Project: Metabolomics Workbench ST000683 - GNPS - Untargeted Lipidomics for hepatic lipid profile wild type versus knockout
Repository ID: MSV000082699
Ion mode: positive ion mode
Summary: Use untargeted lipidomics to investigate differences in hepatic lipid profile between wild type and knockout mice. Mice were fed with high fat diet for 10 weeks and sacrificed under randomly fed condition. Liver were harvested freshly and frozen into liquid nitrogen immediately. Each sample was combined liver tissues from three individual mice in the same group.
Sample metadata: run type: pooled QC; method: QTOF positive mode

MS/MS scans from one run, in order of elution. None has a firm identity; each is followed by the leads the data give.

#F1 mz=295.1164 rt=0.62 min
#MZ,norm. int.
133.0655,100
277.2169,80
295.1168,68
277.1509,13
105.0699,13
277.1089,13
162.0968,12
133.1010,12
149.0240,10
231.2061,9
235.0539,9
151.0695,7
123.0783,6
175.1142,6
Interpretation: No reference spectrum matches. No formula scored well. Small ions: 133.1010 C10H13+, 105.0699 C8H9+.

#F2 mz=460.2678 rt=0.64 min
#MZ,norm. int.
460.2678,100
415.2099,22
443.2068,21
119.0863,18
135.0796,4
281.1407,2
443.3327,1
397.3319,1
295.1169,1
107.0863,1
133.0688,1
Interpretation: Best ion formula, uncertain: C26H38NO6+.
Fragment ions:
119.0863: C9H11+
135.0796: C9H11O+
415.2099: C24H31O6+
460.2678: C26H38NO6+ (precursor)

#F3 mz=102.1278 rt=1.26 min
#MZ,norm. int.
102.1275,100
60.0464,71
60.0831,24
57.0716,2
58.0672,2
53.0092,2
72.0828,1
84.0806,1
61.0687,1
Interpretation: Best ion formula, uncertain: C6H16N+.

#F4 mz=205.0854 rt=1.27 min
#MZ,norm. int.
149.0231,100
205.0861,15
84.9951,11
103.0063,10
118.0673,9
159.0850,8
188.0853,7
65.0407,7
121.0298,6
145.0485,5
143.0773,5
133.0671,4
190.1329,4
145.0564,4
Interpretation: Composition C12H13O3+; not identified further. This scan alone may not settle the call.
Possible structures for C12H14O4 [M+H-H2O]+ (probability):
0.25 Monobutyl phthalate, CCCCOC(=O)c1ccccc1C(=O)O
0.75 none of these
Fragment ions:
149.0231: C8H5O3+
205.0861: C12H13O3+ (precursor)

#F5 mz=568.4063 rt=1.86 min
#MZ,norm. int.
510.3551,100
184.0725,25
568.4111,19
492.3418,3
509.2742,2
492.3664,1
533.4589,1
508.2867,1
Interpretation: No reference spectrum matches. No formula scored well.

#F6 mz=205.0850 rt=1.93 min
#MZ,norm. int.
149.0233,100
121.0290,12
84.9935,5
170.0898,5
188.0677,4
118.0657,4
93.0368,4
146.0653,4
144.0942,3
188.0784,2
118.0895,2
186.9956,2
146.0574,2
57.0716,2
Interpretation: Tentatively Monobutyl phthalate, CCCCOC(=O)c1ccccc1C(=O)O (C12H14O4, [M+H-H2O]+). Class: Benzene and substituted derivatives. This scan alone may not settle the call.
Possible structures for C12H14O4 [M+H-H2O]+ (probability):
0.64 Monobutyl phthalate, CCCCOC(=O)c1ccccc1C(=O)O
0.36 none of these
Fragment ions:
121.0290: C7H5O2+
149.0233: C8H5O3+

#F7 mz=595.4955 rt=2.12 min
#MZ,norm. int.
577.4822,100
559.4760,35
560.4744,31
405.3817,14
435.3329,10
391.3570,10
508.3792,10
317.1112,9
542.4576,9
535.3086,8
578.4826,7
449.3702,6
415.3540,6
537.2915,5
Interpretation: Ion C36H67O6+, likely [M+H]+ of C36H66O6; structure open.
Fragment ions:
391.3570: C26H47O2+
577.4822: C36H65O5+

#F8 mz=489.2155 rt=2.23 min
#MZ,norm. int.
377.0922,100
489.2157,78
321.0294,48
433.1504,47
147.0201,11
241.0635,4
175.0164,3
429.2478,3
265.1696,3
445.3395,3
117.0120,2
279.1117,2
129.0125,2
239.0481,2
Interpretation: Best ion formula, uncertain: C23H39O7P2+. This ion alone may not settle the call.
Fragment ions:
147.0201: C5H8O3P+
321.0294: C11H15O7P2+
377.0922: C15H23O7P2+
489.2157: C23H39O7P2+ (precursor)
